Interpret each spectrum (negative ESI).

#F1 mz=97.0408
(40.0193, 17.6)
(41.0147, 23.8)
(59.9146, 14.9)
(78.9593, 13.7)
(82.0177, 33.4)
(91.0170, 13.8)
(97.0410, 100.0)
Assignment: Ion formula probably C4H5N2O-. Estimated probability 0.89. RT 72 s. CE 77.
Candidates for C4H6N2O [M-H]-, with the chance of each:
- 2-methyl-1H-pyrazol-3-one, Cn1[nH]ccc1=O: 0.10
- 1-methylimidazol-4-ol, Cn1cnc(O)c1: 0.06
- 3-methyl-1H-imidazol-2-one, Cn1cc[nH]c1=O: 0.05
- none of these: 0.79
Peaks:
- 97.0410 precursor
- 82.0177 C3H2N2O-•
- 40.0193 C2H2N- (loss of C2H3NO)

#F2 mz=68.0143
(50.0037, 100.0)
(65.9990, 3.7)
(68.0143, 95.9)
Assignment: Likely formula C3H3NO ([M-H]-, ion C3H2NO-). This scan alone may not settle the call. Estimated probability 0.90. RT 80 s. CE 77.
Candidates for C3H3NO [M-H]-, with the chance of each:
- Propiolamide, C#CC(N)=O: 0.09
- 3-oxopropanenitrile, N#CCC=O: 0.07
- 2-aminocycloprop-2-en-1-one, Nc1cc1=O: 0.06
- Acetyl cyanide, CC(=O)C#N: 0.05
- none of these: 0.73
Peaks:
- 68.0143 precursor
- 50.0037 C3N- (loss of H2O)

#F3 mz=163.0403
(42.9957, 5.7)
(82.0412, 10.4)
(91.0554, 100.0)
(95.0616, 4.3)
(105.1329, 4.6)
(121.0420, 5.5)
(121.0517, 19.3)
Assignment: [M-H]- of C9H8O3; best candidate, uncertain: Phenylpyruvic acid, O=C(O)C(=O)Cc1ccccc1. Class: Benzene and substituted derivatives. Estimated probability 0.58. RT 100 s. CE 77.
Candidates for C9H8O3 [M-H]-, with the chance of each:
- Phenylpyruvic acid, O=C(O)C(=O)Cc1ccccc1: 0.58
- 3-hydroxy-7-methyl-3H-2-benzofuran-1-one, Cc1cccc2c1C(=O)OC2O: 0.03
- none of these: 0.39
Peaks:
- 91.0554 C7H7- (loss of C2O3)

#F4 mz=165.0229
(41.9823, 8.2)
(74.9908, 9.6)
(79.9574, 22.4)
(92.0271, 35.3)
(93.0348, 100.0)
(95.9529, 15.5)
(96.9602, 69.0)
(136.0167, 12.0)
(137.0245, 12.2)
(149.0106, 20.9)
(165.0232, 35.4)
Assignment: Composition C5H9O4S-; not identified further. Another ion of the same compound would help confirm this. The spectrum may be mixed. RT 64 s. CE 77.

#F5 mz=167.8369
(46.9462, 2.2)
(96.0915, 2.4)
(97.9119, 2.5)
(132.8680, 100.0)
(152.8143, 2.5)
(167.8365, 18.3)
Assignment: Reads as inorganic or metal-containing ion. Estimated probability 0.65. RT 68 s. CE 77.

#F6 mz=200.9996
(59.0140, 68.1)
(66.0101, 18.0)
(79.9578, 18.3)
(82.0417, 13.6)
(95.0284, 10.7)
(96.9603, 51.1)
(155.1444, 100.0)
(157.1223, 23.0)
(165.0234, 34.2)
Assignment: Likely formula C5H10O4S ([M+Cl]-, ion C5H10ClO4S-). Class: Organic sulfuric acids and derivatives. Another ion of the same compound would help confirm this. Estimated probability 0.88. RT 95 s. CE 77.
Peaks:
- 165.0234 C5H9O4S- (loss of HCl)
- 96.9603 HO4S-
- 59.0140 C2H3O2-

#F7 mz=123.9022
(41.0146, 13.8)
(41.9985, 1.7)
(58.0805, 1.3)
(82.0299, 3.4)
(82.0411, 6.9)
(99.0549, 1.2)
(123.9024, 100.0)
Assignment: Unassigned. RT 97 s. CE 77.

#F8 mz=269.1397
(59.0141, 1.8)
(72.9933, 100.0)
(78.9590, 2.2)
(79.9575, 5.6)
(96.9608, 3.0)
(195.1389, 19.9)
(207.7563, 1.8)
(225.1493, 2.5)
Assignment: [M-H]- of C14H22O5; best candidate, uncertain: O=C(O)C(O)C(C(=O)O)C12CCCCC1CCCC2. Estimated probability 0.51. RT 95 s. CE 77.
Candidates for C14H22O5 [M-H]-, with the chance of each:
- O=C(O)C(O)C(C(=O)O)C12CCCCC1CCCC2: 0.51
- O=C(O)C(O)C(C(=O)O)C1CCCC2CCCCC21: 0.05
- none of these: 0.44
Peaks:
- 195.1389 C12H19O2- (loss of C2H2O3)
- 72.9933 C2HO3-

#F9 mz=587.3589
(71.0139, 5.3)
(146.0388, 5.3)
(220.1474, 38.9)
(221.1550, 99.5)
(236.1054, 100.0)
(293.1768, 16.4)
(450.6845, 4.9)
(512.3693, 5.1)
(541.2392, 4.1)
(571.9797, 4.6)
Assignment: Ion formula probably C34H51O8-. Estimated probability 0.64. RT 88 s. CE 77.
Candidates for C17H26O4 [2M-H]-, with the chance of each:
- CC(C)(C)C1=CC(O)(CCC(=O)O)C=C(C(C)(C)C)C1=O: 0.30
- 2-(3,5-ditert-butyl-4-hydroxyphenoxy)propanoic acid, CC(Oc1cc(C(C)(C)C)c(O)c(C(C)(C)C)c1)C(=O)O: 0.10
- none of these: 0.60
Peaks:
- 293.1768 C17H25O4-
- 236.1054 C13H16O4-•
- 221.1550 C14H21O2-
- 220.1474 C14H20O2-•
- 71.0139 C3H3O2-

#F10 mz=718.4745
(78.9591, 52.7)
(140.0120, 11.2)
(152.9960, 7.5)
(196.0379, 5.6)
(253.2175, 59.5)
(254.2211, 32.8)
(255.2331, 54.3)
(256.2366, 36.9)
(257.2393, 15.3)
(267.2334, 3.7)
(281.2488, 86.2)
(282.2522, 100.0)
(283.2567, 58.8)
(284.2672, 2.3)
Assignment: Composition C38H70O10P-; not identified further. Class: Glycerophospholipids. What was isolated is the M+1 isotope of that ion. Estimated probability 0.98. The spectrum may be mixed. RT 95 s. CE 77.

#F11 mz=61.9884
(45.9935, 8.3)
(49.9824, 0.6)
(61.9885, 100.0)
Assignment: Composition NO3-; not identified further. Possibly formed in the source. RT 62 s. CE 77.

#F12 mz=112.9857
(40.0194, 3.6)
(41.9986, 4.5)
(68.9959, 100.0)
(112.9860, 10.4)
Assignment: Tentatively Trifluoroacetic acid, O=C(O)C(F)(F)F or a related isomer (C2HF3O2, [M-H]-). Estimated probability 0.52. RT 95 s. CE 77.
Candidates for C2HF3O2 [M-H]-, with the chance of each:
- Trifluoroacetic acid, O=C(O)C(F)(F)F: 0.49
- none of these: 0.51
Peaks:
- 112.9860 precursor
- 68.9959 CF3- (loss of CO2)

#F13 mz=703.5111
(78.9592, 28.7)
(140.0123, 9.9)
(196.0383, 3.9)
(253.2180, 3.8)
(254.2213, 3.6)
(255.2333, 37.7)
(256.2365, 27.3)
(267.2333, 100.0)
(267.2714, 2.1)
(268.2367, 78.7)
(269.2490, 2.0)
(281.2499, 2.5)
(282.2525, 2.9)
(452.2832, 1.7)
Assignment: Likely the lipid PE 33:1 (C38H74NO8P, [M-H]-). What was isolated is the M+1 isotope of that ion. Estimated probability 0.87. RT 92 s. CE 77.

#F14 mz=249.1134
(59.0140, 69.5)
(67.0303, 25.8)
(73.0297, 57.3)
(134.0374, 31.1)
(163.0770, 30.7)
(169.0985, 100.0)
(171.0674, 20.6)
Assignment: Ion formula probably C14H17O4-. Estimated probability 0.57. RT 63 s. CE 77.
Peaks:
- 171.0674 C8H11O4- (loss of C6H6)
- 163.0770 C10H11O2- (loss of C4H6O2)
- 134.0374 C8H6O2-•
- 73.0297 C3H5O2-
- 59.0140 C2H3O2-

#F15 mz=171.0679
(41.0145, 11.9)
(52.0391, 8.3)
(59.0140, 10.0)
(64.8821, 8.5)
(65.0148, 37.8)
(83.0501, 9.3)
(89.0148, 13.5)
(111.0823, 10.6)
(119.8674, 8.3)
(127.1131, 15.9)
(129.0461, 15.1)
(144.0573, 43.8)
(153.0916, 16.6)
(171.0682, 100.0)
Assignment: Likely formula C9H8N4 ([M-H]-, ion C9H7N4-). This scan alone may not settle the call. Estimated probability 0.77. The spectrum may be mixed. RT 86 s. CE 77.
Peaks:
- 171.0682 precursor
- 144.0573 C8H6N3- (loss of HCN)
- 129.0461 C8H5N2- (loss of CH2N2)
- 65.0148 C3HN2-

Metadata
MS platform: Thermo Orbitrap Exploris 240
Preparation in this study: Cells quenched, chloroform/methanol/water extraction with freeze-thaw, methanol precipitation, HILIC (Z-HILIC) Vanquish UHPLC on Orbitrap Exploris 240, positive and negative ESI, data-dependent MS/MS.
Run type: pooled QC
Sample metadata: material: Bacterial cells
Study: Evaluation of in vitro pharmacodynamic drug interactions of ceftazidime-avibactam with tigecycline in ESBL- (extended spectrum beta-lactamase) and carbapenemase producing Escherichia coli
